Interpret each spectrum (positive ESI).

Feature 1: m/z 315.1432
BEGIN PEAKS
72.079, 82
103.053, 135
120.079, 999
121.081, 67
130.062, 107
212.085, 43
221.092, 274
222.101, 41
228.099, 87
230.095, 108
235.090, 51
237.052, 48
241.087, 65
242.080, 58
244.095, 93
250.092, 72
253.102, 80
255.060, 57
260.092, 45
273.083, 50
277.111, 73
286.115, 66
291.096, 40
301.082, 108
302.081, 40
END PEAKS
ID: By mass alone: 103.053 C8H7+, 72.079 C4H10N+. Ranked ion formulas (unconfirmed): C16H19N4O3+ (score 0.32, explains 62%). RT 4.1 min.

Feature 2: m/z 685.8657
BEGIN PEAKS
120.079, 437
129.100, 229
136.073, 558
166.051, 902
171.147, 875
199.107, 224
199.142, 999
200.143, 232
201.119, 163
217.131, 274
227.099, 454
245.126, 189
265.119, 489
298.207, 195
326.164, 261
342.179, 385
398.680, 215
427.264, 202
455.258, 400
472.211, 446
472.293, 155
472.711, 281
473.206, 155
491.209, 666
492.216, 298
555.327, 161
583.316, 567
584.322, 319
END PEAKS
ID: No annotation. RT 4.1 min.

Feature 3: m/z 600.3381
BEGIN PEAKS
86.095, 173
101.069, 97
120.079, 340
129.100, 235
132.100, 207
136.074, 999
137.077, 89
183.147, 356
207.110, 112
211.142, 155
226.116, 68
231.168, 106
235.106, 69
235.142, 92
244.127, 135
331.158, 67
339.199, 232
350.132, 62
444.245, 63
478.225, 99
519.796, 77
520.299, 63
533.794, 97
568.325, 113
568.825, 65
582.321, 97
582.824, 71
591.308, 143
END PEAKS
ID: By mass alone: 101.069 C4H9N2O+, 86.095 C5H12N+. RT 4.2 min.

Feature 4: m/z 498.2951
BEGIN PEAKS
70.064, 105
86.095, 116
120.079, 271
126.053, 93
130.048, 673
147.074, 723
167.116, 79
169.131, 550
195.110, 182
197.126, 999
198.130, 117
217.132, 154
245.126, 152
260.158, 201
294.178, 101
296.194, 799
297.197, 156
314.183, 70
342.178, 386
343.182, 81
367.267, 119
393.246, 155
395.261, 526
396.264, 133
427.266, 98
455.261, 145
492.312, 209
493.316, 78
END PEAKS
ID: By mass alone: 147.074 C5H11N2O3+, 86.095 C5H12N+, 70.064 C4H8N+. RT 4.2 min.

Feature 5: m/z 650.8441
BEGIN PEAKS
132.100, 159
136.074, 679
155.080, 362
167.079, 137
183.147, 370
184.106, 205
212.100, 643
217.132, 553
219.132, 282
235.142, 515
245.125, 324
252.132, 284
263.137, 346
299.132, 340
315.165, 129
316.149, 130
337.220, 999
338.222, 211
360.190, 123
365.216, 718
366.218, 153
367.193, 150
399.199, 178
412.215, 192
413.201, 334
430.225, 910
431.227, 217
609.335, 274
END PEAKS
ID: Unknown. RT 4.2 min.

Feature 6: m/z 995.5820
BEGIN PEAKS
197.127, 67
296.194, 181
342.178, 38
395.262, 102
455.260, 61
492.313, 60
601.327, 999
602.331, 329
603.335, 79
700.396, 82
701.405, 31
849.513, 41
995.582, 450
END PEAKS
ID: Best ion formula, uncertain: C50H79N10O11+. A better scan would help confirm this. (p = 0.83). RT 4.2 min.
Peak assignments: 197.127 = C10H17N2O2+; 296.194 = C15H26N3O3+; 995.582 = precursor

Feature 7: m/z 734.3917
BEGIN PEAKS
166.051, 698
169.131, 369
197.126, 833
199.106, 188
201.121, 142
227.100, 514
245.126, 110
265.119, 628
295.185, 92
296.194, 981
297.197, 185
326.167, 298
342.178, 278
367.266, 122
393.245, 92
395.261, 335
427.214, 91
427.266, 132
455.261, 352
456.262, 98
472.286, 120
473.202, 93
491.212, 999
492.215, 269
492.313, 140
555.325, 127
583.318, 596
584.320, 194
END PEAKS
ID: Unknown. RT 4.2 min.

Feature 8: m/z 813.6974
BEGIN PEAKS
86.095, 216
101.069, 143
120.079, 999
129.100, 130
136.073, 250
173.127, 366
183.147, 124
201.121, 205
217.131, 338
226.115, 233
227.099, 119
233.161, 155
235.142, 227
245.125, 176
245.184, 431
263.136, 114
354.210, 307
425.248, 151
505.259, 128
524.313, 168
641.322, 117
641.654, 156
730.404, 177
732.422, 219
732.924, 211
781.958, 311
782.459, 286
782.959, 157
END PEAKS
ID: By mass alone: 101.069 C4H9N2O+, 86.095 C5H12N+. RT 4.2 min.

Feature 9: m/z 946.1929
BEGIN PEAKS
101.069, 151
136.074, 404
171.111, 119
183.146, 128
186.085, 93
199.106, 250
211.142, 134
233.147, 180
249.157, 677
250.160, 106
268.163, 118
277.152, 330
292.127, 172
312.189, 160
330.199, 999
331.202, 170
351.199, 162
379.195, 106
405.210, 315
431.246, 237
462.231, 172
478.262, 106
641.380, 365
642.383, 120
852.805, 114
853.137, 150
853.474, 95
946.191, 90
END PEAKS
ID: By mass alone: 101.069 C4H9N2O+. RT 4.2 min.

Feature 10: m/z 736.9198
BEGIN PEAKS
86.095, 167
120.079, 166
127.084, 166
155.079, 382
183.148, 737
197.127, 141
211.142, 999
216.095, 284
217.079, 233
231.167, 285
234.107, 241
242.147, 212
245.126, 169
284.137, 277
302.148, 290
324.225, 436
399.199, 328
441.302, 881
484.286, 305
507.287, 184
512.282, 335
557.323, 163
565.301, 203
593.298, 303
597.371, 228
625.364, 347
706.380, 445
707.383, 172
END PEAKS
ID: By mass alone: 86.095 C5H12N+. RT 4.2 min.

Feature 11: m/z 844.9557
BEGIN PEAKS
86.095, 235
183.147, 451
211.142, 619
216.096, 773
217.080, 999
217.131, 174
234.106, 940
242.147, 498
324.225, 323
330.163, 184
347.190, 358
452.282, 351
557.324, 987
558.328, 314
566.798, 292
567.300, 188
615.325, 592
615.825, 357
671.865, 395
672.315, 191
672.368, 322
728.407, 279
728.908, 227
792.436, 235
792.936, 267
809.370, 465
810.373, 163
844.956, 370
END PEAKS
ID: By mass alone: 86.095 C5H12N+. RT 4.3 min.

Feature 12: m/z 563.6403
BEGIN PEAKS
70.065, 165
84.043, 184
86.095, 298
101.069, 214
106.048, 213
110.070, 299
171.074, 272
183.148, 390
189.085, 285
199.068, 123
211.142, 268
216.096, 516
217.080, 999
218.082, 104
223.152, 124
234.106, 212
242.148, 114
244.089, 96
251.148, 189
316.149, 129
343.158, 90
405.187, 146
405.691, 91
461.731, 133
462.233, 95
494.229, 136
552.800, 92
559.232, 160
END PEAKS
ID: By mass alone: 106.048 C3H8NO3+, 101.069 C4H9N2O+, 86.095 C5H12N+, 70.065 C4H8N+. RT 4.3 min.

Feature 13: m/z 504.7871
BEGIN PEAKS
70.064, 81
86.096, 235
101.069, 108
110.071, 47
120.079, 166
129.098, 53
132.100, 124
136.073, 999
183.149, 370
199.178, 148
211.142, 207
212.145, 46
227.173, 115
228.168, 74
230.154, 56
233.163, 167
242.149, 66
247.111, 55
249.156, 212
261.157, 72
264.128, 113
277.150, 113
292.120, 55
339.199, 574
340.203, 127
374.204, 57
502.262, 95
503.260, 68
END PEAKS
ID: By mass alone: 101.069 C4H9N2O+, 86.096 C5H12N+, 70.064 C4H8N+. RT 4.3 min.

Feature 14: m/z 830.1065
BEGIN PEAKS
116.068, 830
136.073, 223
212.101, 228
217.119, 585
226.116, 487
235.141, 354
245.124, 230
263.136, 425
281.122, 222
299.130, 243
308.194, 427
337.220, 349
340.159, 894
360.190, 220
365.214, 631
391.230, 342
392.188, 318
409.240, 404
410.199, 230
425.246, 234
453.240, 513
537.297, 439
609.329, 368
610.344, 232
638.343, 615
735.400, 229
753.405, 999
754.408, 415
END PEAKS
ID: By mass alone: 116.068 C5H10NO2+. RT 4.3 min.

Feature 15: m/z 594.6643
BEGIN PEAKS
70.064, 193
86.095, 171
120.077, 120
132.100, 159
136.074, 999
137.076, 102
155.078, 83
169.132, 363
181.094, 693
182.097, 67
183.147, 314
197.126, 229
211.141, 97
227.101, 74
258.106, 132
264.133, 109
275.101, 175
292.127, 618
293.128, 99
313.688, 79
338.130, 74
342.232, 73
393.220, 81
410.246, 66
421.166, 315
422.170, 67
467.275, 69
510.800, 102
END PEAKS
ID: By mass alone: 86.095 C5H12N+, 70.064 C4H8N+. RT 4.3 min.

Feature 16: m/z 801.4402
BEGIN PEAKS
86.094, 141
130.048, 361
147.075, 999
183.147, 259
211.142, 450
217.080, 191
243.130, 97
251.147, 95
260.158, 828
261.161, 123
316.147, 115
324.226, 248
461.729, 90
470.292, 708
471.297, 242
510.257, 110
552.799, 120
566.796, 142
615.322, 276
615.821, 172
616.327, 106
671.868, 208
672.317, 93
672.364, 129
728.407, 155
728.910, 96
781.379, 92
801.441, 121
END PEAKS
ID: By mass alone: 86.094 C5H12N+. RT 4.3 min.

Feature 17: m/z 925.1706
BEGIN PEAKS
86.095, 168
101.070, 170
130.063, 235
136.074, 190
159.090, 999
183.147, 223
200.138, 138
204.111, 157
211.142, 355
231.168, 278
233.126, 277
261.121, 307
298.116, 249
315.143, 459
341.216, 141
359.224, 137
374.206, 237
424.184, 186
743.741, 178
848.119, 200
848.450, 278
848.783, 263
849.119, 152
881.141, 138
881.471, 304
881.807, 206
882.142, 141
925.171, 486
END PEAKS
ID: By mass alone: 101.070 C4H9N2O+, 86.095 C5H12N+. RT 4.3 min.

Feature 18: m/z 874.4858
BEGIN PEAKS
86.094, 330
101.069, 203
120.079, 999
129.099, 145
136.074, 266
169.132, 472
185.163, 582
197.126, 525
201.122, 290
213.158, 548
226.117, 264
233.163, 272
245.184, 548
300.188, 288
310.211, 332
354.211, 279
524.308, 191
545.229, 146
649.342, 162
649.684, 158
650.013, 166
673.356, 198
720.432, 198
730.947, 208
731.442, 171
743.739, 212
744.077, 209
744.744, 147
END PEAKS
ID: By mass alone: 101.069 C4H9N2O+, 86.094 C5H12N+. RT 4.4 min.

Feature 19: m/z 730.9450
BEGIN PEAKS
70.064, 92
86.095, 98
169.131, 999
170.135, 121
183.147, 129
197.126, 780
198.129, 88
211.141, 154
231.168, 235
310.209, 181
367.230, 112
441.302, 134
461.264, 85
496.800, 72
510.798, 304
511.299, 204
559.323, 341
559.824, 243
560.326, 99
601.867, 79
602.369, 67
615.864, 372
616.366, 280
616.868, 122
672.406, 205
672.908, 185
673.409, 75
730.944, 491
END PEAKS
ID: By mass alone: 86.095 C5H12N+, 70.064 C4H8N+. RT 4.4 min.

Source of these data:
Source: Mus musculus
Acquired on: impact
Method: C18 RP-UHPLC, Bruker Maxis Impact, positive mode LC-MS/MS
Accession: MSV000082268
